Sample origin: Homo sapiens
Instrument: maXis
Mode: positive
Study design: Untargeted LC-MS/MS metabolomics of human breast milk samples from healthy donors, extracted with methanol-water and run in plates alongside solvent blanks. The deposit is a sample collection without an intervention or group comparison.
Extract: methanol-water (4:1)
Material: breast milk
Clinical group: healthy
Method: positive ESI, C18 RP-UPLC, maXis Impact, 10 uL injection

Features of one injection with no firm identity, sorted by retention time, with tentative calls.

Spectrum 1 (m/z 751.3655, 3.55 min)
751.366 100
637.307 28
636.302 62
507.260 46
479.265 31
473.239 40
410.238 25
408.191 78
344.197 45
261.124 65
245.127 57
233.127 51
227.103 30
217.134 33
Likely formula C38H50N6O10 ([M+H]+, ion C38H51N6O10+). Estimated probability 0.75.
Possible structures for C38H50N6O10 [M+H]+ (probability): beta-Casomorphin (1-6), CC(C)C(NC(=O)C(Cc1ccccc1)NC(=O)C1CCCN1C(=O)C(N)Cc1ccc(O)cc1)C(=O)NC(CCC(=O)O)C(=O)N1CCCC1C(=O)O: 0.38; CC(C)C(NC(=O)C1CCCN1C(=O)C(N)Cc1ccc(O)cc1)C(=O)NC(CCC(=O)O)C(=O)N1CCCC1C(=O)NC(Cc1ccccc1)C(=O)O: 0.09; CC(C)C(NC(=O)C(N)Cc1ccc(O)cc1)C(=O)N1CCCC1C(=O)NC(CCC(=O)O)C(=O)N1CCCC1C(=O)NC(Cc1ccccc1)C(=O)O: 0.04; none of these: 0.49
Peak formulas, by exact mass: m/z 217.134 C13H17N2O+; m/z 227.103 C10H15N2O4+; m/z 245.127 C14H17N2O2+; m/z 261.124 C14H17N2O3+; m/z 344.197 C19H26N3O3+; m/z 408.191 C23H26N3O4+; m/z 636.302 C33H42N5O8+ loss of C5H9NO2; m/z 751.366 precursor

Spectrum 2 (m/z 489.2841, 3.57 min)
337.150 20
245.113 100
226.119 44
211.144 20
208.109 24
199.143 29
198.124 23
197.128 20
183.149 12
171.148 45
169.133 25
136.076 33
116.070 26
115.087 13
Fragments with one fitting formula: 136.076 C8H10NO+, 116.070 C5H10NO2+, 115.087 C5H11N2O+. Commonly read as 136.076 (tyrosine immonium), though other structures fit. Formula: undetermined. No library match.

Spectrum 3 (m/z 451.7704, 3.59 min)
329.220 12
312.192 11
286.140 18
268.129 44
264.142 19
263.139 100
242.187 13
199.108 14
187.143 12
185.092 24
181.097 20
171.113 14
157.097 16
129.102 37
Fragments with one fitting formula: 157.097 C7H13N2O2+. Formula: undetermined. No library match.
